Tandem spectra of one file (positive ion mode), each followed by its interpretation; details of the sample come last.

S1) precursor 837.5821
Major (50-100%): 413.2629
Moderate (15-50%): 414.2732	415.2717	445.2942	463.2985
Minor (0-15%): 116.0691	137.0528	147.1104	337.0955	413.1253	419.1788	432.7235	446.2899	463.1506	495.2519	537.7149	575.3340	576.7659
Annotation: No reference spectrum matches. Formula: undetermined. Small ions: 147.1104 C6H15N2O2+, 116.0691 C5H10NO2+. Observed at 347 s.

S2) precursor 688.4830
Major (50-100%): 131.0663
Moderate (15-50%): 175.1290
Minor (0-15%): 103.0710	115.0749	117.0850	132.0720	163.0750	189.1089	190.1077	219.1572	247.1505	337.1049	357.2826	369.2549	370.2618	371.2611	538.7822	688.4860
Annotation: Tentative composition C33H70NO13+. Some main peaks are unassigned, so the spectrum may be mixed. Observed at 351 s.

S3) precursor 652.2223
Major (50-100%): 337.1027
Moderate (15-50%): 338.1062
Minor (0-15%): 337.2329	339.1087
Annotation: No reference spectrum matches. Tentative formulas, best first: C30H38NO15+ (score 0.43, explains 94%). Observed at 349 s.

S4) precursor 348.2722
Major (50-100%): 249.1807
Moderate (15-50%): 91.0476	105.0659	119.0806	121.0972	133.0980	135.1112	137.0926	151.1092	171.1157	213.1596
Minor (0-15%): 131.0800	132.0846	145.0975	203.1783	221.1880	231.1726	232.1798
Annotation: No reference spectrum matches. Formula: undetermined. Small ions: 135.1112 C5H15N2O2+. Observed at 394 s.

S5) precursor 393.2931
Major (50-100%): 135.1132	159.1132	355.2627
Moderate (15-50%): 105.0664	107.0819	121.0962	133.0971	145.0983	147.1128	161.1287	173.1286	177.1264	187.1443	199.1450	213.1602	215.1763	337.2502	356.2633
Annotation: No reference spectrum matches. Formula: undetermined. Observed at 347 s.

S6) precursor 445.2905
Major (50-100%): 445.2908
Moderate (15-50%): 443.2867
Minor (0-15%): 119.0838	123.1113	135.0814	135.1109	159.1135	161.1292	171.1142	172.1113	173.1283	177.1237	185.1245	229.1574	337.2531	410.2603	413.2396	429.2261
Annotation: Tentative composition C25H42NaO5+. Another ion of the same compound would help confirm this. Observed at 343 s.

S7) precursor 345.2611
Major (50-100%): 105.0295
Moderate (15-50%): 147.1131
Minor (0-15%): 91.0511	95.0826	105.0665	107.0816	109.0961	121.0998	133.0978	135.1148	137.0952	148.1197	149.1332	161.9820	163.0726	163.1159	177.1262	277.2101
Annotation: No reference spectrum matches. Formula: undetermined. Small ions: 137.0952 C9H13O+, 135.1148 C10H15+, 121.0998 C9H13+. Observed at 380 s.

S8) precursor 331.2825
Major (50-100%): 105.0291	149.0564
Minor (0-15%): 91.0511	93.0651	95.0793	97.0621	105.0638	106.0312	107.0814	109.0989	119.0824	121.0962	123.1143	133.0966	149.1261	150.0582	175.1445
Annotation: Tentative composition C19H39O4+. The call may need more than this one scan. Some main peaks are unassigned, so the spectrum may be mixed. Observed at 390 s.

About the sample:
Source: Mus musculus
Acquired on: maXis
Strain: C57BL/6NHsd
Material: feces
Project: Letrozole Treated Mice Fecal Metabolome
Repository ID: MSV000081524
